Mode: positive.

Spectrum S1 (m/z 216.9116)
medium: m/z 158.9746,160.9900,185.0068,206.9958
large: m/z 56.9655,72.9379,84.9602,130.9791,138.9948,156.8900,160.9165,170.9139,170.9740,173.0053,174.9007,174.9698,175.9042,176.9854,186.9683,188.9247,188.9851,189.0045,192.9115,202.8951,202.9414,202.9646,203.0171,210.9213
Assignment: Likely inorganic or metal-containing ion. The spectrum may be mixed. It comes off at 34 s. Collision energy 40.

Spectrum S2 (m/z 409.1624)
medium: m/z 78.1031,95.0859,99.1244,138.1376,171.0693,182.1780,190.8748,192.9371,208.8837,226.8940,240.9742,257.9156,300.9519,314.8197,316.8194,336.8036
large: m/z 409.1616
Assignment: Best ion formula, uncertain: C22H26NaO6+. This scan alone may not settle the call. It comes off at 60 s. Collision energy 40.

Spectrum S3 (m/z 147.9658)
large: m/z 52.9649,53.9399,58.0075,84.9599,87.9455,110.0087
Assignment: Likely inorganic or metal-containing ion. The spectrum may be mixed. It comes off at 64 s. Collision energy 40.

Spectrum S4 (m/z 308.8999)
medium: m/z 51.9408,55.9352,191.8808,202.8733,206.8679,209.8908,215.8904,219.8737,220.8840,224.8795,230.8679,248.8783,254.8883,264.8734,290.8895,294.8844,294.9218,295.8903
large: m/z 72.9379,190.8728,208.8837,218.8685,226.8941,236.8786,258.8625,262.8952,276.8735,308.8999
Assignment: Likely inorganic or metal-containing ion. The spectrum may be mixed. It comes off at 35 s. Collision energy 40.

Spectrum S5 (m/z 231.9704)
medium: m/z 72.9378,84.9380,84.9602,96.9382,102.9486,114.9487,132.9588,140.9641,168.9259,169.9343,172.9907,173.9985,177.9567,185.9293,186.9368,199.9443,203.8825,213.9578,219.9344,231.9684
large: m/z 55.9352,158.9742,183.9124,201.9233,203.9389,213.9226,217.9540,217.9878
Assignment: Likely inorganic or metal-containing ion. The spectrum may be mixed. It comes off at 48 s. Collision energy 40.

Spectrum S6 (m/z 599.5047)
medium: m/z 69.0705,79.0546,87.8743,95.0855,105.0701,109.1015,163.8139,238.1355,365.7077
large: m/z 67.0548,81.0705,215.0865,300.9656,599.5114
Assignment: Low-mass fragments fit 109.1015 C8H13+, 105.0701 C8H9+, 95.0855 C7H11+, 81.0705 C6H9+, 79.0546 C6H7+, 69.0705 C5H9+, 67.0548 C5H7+. It comes off at 51 s. Collision energy 40.

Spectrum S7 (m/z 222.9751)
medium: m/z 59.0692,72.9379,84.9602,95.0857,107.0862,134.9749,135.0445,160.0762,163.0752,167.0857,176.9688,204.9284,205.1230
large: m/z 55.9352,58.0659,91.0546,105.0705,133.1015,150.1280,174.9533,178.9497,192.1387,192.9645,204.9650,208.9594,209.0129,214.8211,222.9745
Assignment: Mass differences fit CH2O to 192.9645. The spectrum may be mixed. It comes off at 57 s. Collision energy 40.

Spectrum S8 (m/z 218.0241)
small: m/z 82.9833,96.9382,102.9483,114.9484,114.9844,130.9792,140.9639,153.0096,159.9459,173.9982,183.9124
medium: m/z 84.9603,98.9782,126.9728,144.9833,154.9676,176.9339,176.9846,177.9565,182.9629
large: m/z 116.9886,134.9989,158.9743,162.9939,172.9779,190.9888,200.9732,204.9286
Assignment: Likely inorganic or metal-containing ion. The spectrum may be mixed. It comes off at 70 s. Collision energy 40.

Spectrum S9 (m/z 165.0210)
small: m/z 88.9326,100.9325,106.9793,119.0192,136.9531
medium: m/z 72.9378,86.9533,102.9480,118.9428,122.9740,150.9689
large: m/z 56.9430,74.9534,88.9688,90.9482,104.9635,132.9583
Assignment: Likely inorganic or metal-containing ion. The spectrum may be mixed. It comes off at 32 s. Collision energy 40.

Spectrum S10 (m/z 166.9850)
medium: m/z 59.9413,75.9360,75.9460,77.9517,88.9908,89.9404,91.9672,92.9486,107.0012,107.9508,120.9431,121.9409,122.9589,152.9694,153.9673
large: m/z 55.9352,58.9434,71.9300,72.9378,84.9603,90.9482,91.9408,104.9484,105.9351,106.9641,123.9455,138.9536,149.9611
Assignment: Likely inorganic or metal-containing ion. It comes off at 66 s. Collision energy 40.

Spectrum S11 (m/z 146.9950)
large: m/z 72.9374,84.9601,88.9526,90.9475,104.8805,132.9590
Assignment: Likely inorganic or metal-containing ion. The spectrum may be mixed. It comes off at 35 s. Collision energy 40.

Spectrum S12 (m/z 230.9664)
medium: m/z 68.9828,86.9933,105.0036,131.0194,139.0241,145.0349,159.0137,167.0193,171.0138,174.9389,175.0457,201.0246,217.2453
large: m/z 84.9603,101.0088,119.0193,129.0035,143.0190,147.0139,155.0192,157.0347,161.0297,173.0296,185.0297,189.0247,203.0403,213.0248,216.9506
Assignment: Unknown. The spectrum may be mixed. It comes off at 68 s. Collision energy 40.

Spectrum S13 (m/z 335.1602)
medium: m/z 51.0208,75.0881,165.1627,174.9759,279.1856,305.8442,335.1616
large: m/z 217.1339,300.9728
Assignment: Formula candidates: C17H23N2O5+, score 0.10. The spectrum may be mixed. It comes off at 12 s. Collision energy 40.

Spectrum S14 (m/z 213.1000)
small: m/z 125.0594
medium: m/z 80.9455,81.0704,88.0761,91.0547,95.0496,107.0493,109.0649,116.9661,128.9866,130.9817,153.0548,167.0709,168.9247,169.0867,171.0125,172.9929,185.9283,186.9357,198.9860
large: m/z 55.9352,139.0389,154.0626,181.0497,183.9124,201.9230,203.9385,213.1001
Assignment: Low-mass fragments fit 107.0493 C7H7O+, 95.0496 C6H7O+, 91.0547 C7H7+, 88.0761 C4H10NO+, 81.0704 C6H9+. The spectrum may be mixed. It comes off at 64 s. Collision energy 40.

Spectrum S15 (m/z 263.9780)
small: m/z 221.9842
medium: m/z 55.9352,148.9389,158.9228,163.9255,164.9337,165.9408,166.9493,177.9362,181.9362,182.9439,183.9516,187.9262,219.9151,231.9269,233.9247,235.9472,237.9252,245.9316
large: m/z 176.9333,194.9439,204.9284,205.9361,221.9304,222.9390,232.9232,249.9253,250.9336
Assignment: Likely inorganic or metal-containing ion. The spectrum may be mixed. It comes off at 71 s. Collision energy 40.

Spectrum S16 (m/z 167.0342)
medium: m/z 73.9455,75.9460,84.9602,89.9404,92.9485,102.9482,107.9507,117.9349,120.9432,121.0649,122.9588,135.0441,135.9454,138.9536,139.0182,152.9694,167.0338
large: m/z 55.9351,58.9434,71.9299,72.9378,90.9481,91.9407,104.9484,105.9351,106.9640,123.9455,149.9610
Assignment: Likely inorganic or metal-containing ion. The spectrum may be mixed. It comes off at 45 s. Collision energy 40.

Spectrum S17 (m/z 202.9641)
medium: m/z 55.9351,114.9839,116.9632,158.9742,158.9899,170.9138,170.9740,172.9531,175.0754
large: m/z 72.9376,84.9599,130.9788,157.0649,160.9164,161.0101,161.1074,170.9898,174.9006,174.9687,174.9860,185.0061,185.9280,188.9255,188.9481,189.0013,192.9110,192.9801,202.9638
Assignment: Likely inorganic or metal-containing ion. The spectrum may be mixed. It comes off at 52 s. Collision energy 40.

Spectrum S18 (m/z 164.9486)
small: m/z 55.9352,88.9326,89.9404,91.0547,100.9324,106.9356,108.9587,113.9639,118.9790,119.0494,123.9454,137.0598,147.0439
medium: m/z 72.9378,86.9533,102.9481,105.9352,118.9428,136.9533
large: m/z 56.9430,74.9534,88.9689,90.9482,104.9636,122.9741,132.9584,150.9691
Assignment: Likely inorganic or metal-containing ion. The spectrum may be mixed. It comes off at 38 s. Collision energy 40.

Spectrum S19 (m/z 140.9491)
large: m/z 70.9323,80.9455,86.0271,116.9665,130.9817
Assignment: Likely inorganic or metal-containing ion. The spectrum may be mixed. It comes off at 43 s. Collision energy 40.

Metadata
Organism: Triticum aestivum
MS platform: Thermo Q Exactive HF-X Orbitrap
Material: grain
Extract: 80% methanol
Strain: Zhengmai 7698
Method: positive polarity, C18
Sample: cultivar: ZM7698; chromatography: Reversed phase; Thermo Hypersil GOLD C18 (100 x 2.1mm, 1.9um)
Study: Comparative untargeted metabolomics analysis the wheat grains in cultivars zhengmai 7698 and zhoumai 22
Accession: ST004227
